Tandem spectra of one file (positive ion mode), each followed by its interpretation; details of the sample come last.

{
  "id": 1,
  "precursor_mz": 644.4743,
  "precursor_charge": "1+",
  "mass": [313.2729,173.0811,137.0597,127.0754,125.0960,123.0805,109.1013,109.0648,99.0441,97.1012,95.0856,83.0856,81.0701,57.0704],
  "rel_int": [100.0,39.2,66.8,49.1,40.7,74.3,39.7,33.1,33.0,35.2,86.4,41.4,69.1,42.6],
  "annotation": ["C19H37O3+","C8H13O4+","C8H9O2+","C7H11O2+","","","C8H13+","C7H9O+","C5H7O2+","C7H13+","C7H11+","C6H11+","C6H9+","C4H9+"]
}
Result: C35H66NO9+; most likely C35H62O9 as [M+NH4]+. No structure assigned. Estimated probability 0.78. RT 5.9 min.

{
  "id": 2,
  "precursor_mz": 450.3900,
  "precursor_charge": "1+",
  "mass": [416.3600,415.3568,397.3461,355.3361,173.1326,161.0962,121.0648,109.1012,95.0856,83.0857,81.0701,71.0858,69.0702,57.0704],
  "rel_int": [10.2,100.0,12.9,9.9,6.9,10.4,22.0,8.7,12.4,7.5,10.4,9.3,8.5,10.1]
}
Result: By mass alone: 173.1326 C13H17+, 109.1012 C8H13+, 95.0856 C7H11+, 83.0857 C6H11+, 81.0701 C6H9+, 71.0858 C5H11+, 69.0702 C5H9+, 57.0704 C4H9+. No formula scored well. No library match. RT 6.0 min.

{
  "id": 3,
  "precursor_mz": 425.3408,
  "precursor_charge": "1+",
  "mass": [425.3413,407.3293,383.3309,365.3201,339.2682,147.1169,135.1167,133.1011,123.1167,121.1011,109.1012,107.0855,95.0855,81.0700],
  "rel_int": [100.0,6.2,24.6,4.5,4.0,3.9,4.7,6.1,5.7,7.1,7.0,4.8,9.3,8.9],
  "annotation": ["C29H45O2+ precursor","C29H43O+ (loss of H2O)","C27H43O+ (loss of C2H2O)","C27H41+ (loss of C2H4O2)","C24H35O+ (loss of C5H10O)","C11H15+","C10H15+","","C9H15+","","C8H13+","C8H11+","C7H11+","C6H9+"]
}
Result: The ion is C29H45O2+. This scan alone may not settle the call. Estimated probability 0.98. RT 5.9 min.

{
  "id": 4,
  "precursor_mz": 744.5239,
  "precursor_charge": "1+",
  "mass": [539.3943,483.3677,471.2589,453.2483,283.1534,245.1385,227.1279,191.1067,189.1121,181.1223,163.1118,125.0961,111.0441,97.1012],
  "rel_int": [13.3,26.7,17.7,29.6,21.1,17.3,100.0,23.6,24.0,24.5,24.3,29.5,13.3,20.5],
  "annotation": ["C31H55O7+","C28H51O6+","C24H39O9+","","C15H23O5+","C12H21O5+","C12H19O4+","C12H15O2+","C9H17O4+","C11H17O2+","C11H15O+","","C6H7O2+","C7H13+"]
}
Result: Best ion formula, uncertain: C40H74NO11+. RT 5.9 min.

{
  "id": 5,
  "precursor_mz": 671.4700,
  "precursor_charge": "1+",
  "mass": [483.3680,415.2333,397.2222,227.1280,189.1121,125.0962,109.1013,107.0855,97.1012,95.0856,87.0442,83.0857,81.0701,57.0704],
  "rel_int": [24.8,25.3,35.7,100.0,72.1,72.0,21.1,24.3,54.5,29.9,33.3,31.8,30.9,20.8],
  "annotation": ["C28H51O6+","C21H35O8+","C21H33O7+","C12H19O4+","C9H17O4+","","C8H13+","C8H11+","C7H13+","C7H11+","C4H7O2+","C6H11+","C6H9+","C4H9+"]
}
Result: Best ion formula, uncertain: C37H67O10+. RT 5.9 min.

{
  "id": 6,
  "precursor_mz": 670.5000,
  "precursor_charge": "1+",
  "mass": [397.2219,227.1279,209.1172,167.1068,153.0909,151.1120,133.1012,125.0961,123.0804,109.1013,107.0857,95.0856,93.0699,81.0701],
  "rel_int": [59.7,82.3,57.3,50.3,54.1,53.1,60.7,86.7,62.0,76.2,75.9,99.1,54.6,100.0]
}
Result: By mass alone: 151.1120 C10H15O+, 109.1013 C8H13+, 107.0857 C8H11+, 95.0856 C7H11+, 93.0699 C7H9+, 81.0701 C6H9+. Candidate ion formulas, none certain: C34H73NO9P+ (score 0.14, explains 100%); C41H68NO6+ (score 0.09, explains 95%). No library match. RT 6.0 min.

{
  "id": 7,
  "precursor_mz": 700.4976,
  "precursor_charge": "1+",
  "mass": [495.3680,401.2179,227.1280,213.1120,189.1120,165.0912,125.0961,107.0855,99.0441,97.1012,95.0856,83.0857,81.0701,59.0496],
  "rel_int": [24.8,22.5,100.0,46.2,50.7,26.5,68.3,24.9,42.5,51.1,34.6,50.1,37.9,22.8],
  "annotation": ["C29H51O6+","C20H33O8+","C12H19O4+","C11H17O4+","C9H17O4+","C10H13O2+","","C8H11+","C5H7O2+","C7H13+","C7H11+","C6H11+","C6H9+","C3H7O+"]
}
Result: Best ion formula, uncertain: C38H70NO10+. RT 5.9 min.

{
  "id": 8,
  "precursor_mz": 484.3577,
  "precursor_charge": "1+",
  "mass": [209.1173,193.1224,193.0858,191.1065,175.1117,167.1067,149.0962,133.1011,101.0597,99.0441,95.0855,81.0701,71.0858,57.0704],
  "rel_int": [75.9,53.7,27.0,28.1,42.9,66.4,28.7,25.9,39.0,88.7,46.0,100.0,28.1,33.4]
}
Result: By mass alone: 149.0962 C10H13O+, 99.0441 C5H7O2+, 95.0855 C7H11+, 81.0701 C6H9+, 71.0858 C5H11+, 57.0704 C4H9+. No formula scored well. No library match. RT 5.9 min.

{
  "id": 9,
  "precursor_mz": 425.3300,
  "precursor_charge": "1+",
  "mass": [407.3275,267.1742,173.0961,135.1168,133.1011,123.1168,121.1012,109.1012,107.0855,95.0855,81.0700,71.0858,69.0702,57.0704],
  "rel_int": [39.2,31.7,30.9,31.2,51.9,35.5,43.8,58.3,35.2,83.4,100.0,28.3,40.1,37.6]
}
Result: By mass alone: 135.1168 C10H15+, 123.1168 C9H15+, 109.1012 C8H13+, 107.0855 C8H11+, 95.0855 C7H11+, 81.0700 C6H9+, 71.0858 C5H11+, 69.0702 C5H9+, 57.0704 C4H9+. No formula scored well. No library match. RT 6.0 min.

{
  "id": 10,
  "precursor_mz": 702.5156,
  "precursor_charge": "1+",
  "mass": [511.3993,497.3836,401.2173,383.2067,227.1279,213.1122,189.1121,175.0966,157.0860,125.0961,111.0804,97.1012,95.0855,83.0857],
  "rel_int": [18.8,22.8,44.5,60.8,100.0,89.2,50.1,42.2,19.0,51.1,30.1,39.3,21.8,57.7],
  "annotation": ["C30H55O6+","C29H53O6+","C20H33O8+","C20H31O7+","C12H19O4+","C11H17O4+","C9H17O4+","C8H15O4+","C8H13O3+","","C7H11O+","C7H13+","C7H11+","C6H11+"]
}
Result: Best ion formula, uncertain: C38H72NO10+. RT 6.1 min.

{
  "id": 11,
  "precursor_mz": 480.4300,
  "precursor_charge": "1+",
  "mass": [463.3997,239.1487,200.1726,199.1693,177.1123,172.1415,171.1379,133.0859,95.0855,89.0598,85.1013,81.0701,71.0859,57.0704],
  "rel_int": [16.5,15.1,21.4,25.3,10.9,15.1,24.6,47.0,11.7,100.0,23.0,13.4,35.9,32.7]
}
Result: By mass alone: 95.0855 C7H11+, 89.0598 C4H9O2+, 85.1013 C6H13+, 81.0701 C6H9+, 71.0859 C5H11+, 57.0704 C4H9+. Possible markers: 89.0598 (polyethylene glycol unit). No formula scored well. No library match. RT 6.0 min.

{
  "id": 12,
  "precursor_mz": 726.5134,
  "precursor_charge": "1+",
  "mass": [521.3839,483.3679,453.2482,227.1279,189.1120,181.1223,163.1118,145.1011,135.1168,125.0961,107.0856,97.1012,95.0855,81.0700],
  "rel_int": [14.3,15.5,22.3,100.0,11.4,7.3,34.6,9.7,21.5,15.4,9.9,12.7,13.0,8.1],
  "annotation": ["C31H53O6+","C28H51O6+","C24H37O8+","C12H19O4+","C9H17O4+","C11H17O2+","C11H15O+","C11H13+","C10H15+","","C8H11+","C7H13+","C7H11+","C6H9+"]
}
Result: C40H72NO10+; most likely C40H68O10 as [M+NH4]+. No structure assigned. Estimated probability 0.81. RT 6.0 min.

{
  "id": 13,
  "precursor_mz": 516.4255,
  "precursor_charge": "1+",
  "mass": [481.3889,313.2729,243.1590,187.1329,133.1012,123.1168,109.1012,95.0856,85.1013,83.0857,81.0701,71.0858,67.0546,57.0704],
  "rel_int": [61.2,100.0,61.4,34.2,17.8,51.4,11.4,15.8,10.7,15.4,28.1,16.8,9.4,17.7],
  "annotation": ["C29H53O5+ (loss of H2O + NH3)","C19H37O3+","C13H23O4+","C10H19O3+","","C9H15+","C8H13+","C7H11+","C6H13+","C6H11+","C6H9+","C5H11+","C5H7+","C4H9+"]
}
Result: Best ion formula, uncertain: C29H58NO6+. RT 6.0 min.

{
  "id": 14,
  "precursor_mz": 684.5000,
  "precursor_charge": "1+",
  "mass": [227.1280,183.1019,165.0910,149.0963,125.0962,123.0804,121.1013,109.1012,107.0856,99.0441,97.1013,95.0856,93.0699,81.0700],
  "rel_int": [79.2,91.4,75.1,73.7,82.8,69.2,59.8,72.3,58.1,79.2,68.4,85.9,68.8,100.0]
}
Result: By mass alone: 149.0963 C10H13O+, 109.1012 C8H13+, 107.0856 C8H11+, 99.0441 C5H7O2+, 97.1013 C7H13+, 95.0856 C7H11+, 93.0699 C7H9+, 81.0700 C6H9+. Candidate ion formulas, none certain: C45H66NO4+ (score 0.13, explains 100%); C38H70NO9+ (score 0.11, explains 100%). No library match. RT 5.9 min.

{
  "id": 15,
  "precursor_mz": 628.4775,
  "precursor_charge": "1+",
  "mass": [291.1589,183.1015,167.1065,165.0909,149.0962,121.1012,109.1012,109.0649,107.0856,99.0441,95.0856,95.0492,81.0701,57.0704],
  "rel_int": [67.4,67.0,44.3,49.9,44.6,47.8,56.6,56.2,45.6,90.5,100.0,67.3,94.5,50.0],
  "annotation": ["C17H23O4+","C10H15O3+","C10H15O2+","C10H13O2+","C10H13O+","","C8H13+","C7H9O+","C8H11+","C5H7O2+","C7H11+","C6H7O+","C6H9+","C4H9+"]
}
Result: Best ion formula, uncertain: C35H66NO8+. Estimated probability 0.64. RT 6.0 min.

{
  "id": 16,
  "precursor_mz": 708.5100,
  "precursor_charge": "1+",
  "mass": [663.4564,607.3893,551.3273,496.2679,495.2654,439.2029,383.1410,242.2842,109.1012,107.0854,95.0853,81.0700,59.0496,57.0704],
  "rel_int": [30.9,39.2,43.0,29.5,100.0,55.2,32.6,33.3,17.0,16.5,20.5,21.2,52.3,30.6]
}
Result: By mass alone: 109.1012 C8H13+, 107.0854 C8H11+, 95.0853 C7H11+, 81.0700 C6H9+, 59.0496 C3H7O+, 57.0704 C4H9+. No formula scored well. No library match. RT 6.0 min.

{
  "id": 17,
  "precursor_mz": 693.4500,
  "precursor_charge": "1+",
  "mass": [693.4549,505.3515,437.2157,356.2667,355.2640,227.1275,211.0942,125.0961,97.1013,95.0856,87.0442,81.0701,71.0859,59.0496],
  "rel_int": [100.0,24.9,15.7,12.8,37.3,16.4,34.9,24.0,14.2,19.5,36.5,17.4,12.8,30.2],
  "annotation": ["C37H66NaO10+ precursor","","C21H34NaO8+","","C24H35O2+","C12H19O4+","C9H16NaO4+","","C7H13+","C7H11+","C4H7O2+","C6H9+","C5H11+","C3H7O+"]
}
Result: Best ion formula, uncertain: C37H66NaO10+. RT 5.9 min.

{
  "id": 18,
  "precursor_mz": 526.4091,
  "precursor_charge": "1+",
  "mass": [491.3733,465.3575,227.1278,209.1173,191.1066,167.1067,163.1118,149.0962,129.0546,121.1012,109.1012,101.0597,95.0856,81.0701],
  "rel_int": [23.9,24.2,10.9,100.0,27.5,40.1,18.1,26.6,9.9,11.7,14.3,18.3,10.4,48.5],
  "annotation": ["C30H51O5+ (loss of H2O + NH3)","C28H49O5+ (loss of C2H7NO)","C12H19O4+","C12H17O3+","C12H15O2+","C10H15O2+","C11H15O+","C10H13O+","C6H9O3+","","C8H13+","C5H9O2+","C7H11+","C6H9+"]
}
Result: C30H56NO6+; most likely C30H52O6 as [M+NH4]+. No structure assigned. Estimated probability 0.78. RT 5.9 min.

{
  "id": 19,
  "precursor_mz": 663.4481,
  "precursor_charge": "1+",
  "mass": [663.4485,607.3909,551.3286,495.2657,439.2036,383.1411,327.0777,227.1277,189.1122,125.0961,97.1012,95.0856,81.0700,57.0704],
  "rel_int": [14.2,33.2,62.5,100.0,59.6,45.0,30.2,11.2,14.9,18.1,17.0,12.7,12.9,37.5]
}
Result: By mass alone: 97.1012 C7H13+, 95.0856 C7H11+, 81.0700 C6H9+, 57.0704 C4H9+. No formula scored well. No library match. RT 5.9 min.

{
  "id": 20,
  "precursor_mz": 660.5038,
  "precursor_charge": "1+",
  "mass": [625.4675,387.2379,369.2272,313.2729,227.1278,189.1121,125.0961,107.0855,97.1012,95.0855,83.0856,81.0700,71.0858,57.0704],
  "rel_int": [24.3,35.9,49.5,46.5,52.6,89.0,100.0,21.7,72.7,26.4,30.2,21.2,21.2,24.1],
  "annotation": ["C36H65O8+ (loss of H2O + NH3)","C20H35O7+","","C19H37O3+","C12H19O4+","C9H17O4+","","C8H11+","C7H13+","C7H11+","C6H11+","C6H9+","C5H11+","C4H9+"]
}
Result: Best ion formula, uncertain: C36H70NO9+. RT 6.0 min.

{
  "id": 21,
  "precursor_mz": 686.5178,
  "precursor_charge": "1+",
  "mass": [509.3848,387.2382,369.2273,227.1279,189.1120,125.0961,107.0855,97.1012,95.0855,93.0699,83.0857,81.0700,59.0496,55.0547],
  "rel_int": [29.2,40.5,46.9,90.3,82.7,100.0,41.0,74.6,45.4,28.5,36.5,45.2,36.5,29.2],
  "annotation": ["C30H53O6+","C20H35O7+","C20H33O6+","C12H19O4+","C9H17O4+","","C8H11+","C7H13+","C7H11+","C7H9+","C6H11+","C6H9+","C3H7O+","C4H7+"]
}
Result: Best ion formula, uncertain: C38H72NO9+. RT 6.0 min.

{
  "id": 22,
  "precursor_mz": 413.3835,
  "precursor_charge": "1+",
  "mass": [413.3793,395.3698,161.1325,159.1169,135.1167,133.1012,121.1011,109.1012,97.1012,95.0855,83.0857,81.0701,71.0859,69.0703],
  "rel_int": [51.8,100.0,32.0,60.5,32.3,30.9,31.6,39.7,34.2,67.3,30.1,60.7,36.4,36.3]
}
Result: By mass alone: 161.1325 C12H17+, 159.1169 C12H15+, 135.1167 C10H15+, 109.1012 C8H13+, 97.1012 C7H13+, 95.0855 C7H11+, 83.0857 C6H11+, 81.0701 C6H9+, 71.0859 C5H11+, 69.0703 C5H9+. No formula scored well. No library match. RT 6.1 min.

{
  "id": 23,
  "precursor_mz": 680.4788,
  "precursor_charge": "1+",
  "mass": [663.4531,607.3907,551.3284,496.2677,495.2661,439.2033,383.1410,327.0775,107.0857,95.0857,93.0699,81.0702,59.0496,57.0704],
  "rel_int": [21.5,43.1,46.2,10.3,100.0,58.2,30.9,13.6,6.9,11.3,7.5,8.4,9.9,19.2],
  "annotation": ["C42H64O4P+ (loss of NH3)","C38H56O4P+ (loss of C4H11N)","C34H48O4P+","","C30H40O4P+","C26H32O4P+","C22H24O4P+","C18H16O4P+","C8H11+","C7H11+","C7H9+","C6H9+","C3H7O+","C4H9+"]
}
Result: [M+NH4]+ of C42H63O4P, probably Tris(2,4-di-tert-butylphenyl)phosphate, CC(C)(C)c1ccc(OP(=O)(Oc2ccc(C(C)(C)C)cc2C(C)(C)C)Oc2ccc(C(C)(C)C)cc2C(C)(C)C)c(C(C)(C)C)c1. Likely class: Organic phosphoric acids and derivatives. Estimated probability 0.82. RT 5.9 min.
Possible structures for C42H63O4P [M+NH4]+ (probability): Tris(2,4-di-tert-butylphenyl)phosphate, CC(C)(C)c1ccc(OP(=O)(Oc2ccc(C(C)(C)C)cc2C(C)(C)C)Oc2ccc(C(C)(C)C)cc2C(C)(C)C)c(C(C)(C)C)c1: 0.82; not listed: 0.18

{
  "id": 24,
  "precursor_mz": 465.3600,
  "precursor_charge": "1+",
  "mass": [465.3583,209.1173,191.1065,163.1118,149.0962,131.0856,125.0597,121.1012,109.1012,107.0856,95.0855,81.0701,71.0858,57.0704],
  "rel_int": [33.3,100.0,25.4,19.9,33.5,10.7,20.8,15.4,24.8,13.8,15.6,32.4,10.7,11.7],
  "annotation": ["C28H49O5+ precursor","C12H17O3+","C12H15O2+","C11H15O+","C10H13O+","C10H11+","C7H9O2+","","C8H13+","C8H11+","C7H11+","C6H9+","C5H11+","C4H9+"]
}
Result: Best ion formula, uncertain: C28H49O5+. May be an in-source fragment. Estimated probability 0.86. RT 5.9 min.

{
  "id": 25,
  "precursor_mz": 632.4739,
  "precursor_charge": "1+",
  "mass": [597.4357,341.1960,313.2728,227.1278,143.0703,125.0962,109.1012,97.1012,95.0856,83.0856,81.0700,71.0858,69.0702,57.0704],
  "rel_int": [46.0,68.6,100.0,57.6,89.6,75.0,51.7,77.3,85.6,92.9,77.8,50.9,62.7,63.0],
  "annotation": ["C34H61O8+ (loss of H2O + NH3)","C18H29O6+","C19H37O3+","C12H19O4+","C7H11O3+","","C8H13+","C7H13+","C7H11+","C6H11+","C6H9+","C5H11+","C5H9+","C4H9+"]
}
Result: Best ion formula, uncertain: C34H66NO9+. RT 5.9 min.

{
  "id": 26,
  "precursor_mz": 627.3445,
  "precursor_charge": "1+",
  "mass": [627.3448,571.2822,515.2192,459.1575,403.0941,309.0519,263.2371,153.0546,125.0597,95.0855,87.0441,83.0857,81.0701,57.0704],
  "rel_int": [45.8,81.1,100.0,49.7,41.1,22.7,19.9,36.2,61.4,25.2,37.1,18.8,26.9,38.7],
  "annotation": ["C36H52O7P+ precursor","C32H44O7P+ (loss of C4H8)","C28H36O7P+","C24H28O7P+","C20H20O7P+","C14H14O6P+","C18H31O+","C8H9O3+","C7H9O2+","C7H11+","C4H7O2+","C6H11+","C6H9+","C4H9+"]
}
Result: C36H52O7P+; most likely C36H51O7P as [M+H]+. No structure assigned. Estimated probability 0.75. RT 5.9 min.

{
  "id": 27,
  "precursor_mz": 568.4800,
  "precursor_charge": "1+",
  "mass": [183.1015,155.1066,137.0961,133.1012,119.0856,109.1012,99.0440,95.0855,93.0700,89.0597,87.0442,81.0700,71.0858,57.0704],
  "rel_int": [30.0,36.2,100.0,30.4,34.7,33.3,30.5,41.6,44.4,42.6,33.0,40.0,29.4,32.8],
  "annotation": ["C10H15O3+","C9H15O2+","C9H13O+","","C9H11+","C8H13+","C5H7O2+","C7H11+","C7H9+","","C4H7O2+","C6H9+","C5H11+","C4H9+"]
}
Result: C30H66NO8+; most likely C30H62O8 as [M+NH4]+. No structure assigned. This scan alone may not settle the call. Estimated probability 0.80. RT 6.0 min.
Possible structures for C30H62O8 [M+NH4]+ (probability): CCCCCCCCCCCCCCCCOCCOCCOCCOCCOCCOCCOCCO: 0.45; not listed: 0.55

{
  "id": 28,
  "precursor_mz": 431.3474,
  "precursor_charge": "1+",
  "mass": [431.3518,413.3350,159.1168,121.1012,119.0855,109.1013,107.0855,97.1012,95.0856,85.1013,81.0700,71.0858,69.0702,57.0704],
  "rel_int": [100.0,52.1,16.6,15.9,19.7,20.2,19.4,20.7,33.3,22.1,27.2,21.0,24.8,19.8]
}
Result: By mass alone: 159.1168 C12H15+, 119.0855 C9H11+, 109.1013 C8H13+, 107.0855 C8H11+, 97.1012 C7H13+, 95.0856 C7H11+, 85.1013 C6H13+, 81.0700 C6H9+, 71.0858 C5H11+, 69.0702 C5H9+, 57.0704 C4H9+. No formula scored well. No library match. RT 6.0 min.

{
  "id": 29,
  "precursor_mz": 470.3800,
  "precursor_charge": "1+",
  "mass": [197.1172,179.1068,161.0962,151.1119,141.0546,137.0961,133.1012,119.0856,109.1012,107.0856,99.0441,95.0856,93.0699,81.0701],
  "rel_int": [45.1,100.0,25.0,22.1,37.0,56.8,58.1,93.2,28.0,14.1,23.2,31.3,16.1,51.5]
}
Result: By mass alone: 151.1119 C10H15O+, 119.0856 C9H11+, 109.1012 C8H13+, 107.0856 C8H11+, 99.0441 C5H7O2+, 95.0856 C7H11+, 93.0699 C7H9+, 81.0701 C6H9+. No formula scored well. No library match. RT 5.9 min.

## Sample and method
Organism: Homo sapiens
Mass spectrometer: Q Exactive
Run details: clinical group: healthy; extract: ethanol-water (9:1); method: C18 positive ESI, Q Exactive; material: anal region
Study: Amerindians UrbanizationGradient
